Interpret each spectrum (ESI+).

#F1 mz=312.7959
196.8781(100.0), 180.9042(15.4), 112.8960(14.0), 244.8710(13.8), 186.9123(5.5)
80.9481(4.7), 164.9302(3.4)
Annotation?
Likely inorganic or metal-containing ion. Estimated probability 0.80. Collision energy 20.

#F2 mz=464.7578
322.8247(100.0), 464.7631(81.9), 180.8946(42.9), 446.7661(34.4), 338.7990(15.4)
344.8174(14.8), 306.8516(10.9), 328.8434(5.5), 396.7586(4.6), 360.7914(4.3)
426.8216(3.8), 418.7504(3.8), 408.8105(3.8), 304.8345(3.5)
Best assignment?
Likely inorganic or metal-containing ion. Estimated probability 0.65. Collision energy 20.

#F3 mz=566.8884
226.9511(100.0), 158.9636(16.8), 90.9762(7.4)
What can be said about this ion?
Likely inorganic or metal-containing ion. Estimated probability 0.80. Collision energy 25.

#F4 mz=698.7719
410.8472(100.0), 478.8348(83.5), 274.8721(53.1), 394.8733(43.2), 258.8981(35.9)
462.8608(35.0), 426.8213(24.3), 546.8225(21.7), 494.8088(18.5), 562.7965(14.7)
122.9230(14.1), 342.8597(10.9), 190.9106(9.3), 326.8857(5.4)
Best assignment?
Likely inorganic or metal-containing ion. Estimated probability 0.65. Collision energy 10.

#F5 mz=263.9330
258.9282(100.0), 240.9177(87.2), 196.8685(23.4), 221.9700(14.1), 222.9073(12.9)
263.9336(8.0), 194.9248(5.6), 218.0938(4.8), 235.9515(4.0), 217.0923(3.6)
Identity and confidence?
Likely inorganic or metal-containing ion. Estimated probability 0.65. Collision energy 20.

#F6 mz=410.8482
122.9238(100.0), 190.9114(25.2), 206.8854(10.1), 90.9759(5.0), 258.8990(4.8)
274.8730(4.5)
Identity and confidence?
Likely inorganic or metal-containing ion. Estimated probability 0.80. Collision energy 20.

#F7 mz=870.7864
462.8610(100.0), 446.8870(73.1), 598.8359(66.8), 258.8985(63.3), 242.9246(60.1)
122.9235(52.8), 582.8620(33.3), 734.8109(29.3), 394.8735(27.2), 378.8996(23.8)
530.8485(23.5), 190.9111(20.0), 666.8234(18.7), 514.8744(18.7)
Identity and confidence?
Probably not a sample metabolite as such: salt cluster ion, C12H8O20F6Na9K2+. Estimated probability 0.77. Collision energy 10.

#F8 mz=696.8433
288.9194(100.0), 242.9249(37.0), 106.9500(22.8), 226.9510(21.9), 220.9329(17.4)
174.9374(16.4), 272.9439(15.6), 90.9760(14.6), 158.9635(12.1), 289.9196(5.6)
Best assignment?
Likely inorganic or metal-containing ion. A better scan would help confirm this. Estimated probability 0.78. Collision energy 30.

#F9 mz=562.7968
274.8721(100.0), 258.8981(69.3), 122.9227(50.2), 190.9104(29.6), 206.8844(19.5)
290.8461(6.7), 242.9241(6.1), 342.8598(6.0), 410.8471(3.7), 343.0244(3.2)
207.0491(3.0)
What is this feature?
Likely inorganic or metal-containing ion. Estimated probability 0.80. Collision energy 20.

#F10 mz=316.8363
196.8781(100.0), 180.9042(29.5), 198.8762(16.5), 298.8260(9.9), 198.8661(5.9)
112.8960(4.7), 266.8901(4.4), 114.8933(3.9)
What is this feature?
Likely inorganic or metal-containing ion. Estimated probability 0.80. Collision energy 20.

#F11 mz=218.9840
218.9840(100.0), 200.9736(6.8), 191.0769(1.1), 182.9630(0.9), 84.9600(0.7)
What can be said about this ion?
Likely inorganic or metal-containing ion. Estimated probability 0.80. Collision energy 15.

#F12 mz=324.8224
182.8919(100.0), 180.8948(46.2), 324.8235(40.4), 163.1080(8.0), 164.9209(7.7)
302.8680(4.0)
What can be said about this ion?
Likely inorganic or metal-containing ion. Estimated probability 0.65. Collision energy 20.

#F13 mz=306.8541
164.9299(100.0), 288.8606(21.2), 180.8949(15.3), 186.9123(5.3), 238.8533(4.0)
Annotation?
Likely inorganic or metal-containing ion. Estimated probability 0.65. Collision energy 20.

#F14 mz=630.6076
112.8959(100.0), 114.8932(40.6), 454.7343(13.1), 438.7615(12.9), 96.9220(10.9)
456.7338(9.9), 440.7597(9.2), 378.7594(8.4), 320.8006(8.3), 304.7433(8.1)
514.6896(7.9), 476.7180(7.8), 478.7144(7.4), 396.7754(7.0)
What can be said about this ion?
Likely inorganic or metal-containing ion. Estimated probability 0.65. Collision energy 20.

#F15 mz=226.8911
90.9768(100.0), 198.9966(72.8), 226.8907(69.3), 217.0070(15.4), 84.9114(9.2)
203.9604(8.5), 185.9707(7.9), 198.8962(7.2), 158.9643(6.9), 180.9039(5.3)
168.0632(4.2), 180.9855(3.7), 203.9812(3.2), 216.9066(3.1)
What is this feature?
Likely inorganic or metal-containing ion. Estimated probability 0.65. Collision energy 20.

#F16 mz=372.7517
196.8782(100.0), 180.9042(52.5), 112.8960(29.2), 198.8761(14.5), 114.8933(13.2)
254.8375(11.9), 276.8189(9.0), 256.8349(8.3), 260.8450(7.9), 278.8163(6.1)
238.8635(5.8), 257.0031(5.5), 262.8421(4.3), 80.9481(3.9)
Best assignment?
Likely inorganic or metal-containing ion. Estimated probability 0.80. Collision energy 20.

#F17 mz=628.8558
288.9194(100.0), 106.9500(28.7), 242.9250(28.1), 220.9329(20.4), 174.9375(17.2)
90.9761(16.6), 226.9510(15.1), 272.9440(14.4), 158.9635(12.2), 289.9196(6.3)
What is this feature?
Likely inorganic or metal-containing ion. Estimated probability 0.80. Collision energy 30.

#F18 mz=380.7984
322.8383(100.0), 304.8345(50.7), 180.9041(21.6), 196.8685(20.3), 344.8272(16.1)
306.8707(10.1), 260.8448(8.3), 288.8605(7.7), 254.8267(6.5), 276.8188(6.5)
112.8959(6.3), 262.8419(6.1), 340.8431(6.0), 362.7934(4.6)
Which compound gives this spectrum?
Likely inorganic or metal-containing ion. Estimated probability 0.65. Collision energy 20.

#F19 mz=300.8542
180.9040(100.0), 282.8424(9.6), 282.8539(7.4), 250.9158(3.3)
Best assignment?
Likely inorganic or metal-containing ion. Estimated probability 0.65. Collision energy 20.

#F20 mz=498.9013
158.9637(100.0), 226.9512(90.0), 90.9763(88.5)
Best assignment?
Probably not a sample metabolite as such: salt cluster ion, C7H3O10F6Na6+. Estimated probability 0.96. Collision energy 30.

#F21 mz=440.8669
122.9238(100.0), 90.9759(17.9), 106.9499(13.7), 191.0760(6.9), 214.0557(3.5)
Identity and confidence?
Likely inorganic or metal-containing ion. Estimated probability 0.80. Collision energy 50.

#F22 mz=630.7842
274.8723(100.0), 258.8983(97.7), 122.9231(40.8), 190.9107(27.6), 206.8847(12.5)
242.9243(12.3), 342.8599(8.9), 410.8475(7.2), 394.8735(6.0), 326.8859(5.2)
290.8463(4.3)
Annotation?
Likely inorganic or metal-containing ion. Estimated probability 0.80. Collision energy 20.

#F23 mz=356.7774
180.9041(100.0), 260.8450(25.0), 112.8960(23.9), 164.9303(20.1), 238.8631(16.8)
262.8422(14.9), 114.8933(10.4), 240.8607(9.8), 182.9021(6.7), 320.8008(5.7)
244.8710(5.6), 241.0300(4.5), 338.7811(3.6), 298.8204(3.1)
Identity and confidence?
Likely inorganic or metal-containing ion. Estimated probability 0.80. Collision energy 20.

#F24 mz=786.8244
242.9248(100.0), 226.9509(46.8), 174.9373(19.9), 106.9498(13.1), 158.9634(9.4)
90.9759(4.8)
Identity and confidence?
Probably not a sample metabolite as such: salt cluster ion, C11H7O18F6Na9K+. Estimated probability 0.91. Collision energy 30.

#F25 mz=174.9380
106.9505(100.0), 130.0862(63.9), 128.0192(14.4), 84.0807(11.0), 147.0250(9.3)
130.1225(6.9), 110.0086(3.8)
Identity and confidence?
Unknown. Collision energy 10.

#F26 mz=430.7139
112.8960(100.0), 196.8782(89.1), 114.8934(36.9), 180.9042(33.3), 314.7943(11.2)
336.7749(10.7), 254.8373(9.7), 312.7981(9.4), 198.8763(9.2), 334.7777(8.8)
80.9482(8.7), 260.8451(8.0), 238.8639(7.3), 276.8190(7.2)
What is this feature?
Likely inorganic or metal-containing ion. Estimated probability 0.65. Collision energy 20.

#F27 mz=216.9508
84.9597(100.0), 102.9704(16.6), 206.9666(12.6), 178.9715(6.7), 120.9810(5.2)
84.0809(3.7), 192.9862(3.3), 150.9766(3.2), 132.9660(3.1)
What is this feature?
Likely inorganic or metal-containing ion. Estimated probability 0.80. Collision energy 30.

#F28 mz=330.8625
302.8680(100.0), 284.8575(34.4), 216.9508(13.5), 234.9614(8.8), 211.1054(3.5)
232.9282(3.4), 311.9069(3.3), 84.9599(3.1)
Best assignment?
Likely inorganic or metal-containing ion. Estimated probability 0.65. Collision energy 20.

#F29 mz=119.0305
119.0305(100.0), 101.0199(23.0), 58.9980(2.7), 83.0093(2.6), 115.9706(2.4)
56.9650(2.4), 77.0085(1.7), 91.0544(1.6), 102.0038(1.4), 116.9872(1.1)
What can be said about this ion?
Losses from the precursor: H2O to 101.0199, 2 H2O to 83.0093. Collision energy 30.

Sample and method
Study organism: Homo sapiens
Dataset: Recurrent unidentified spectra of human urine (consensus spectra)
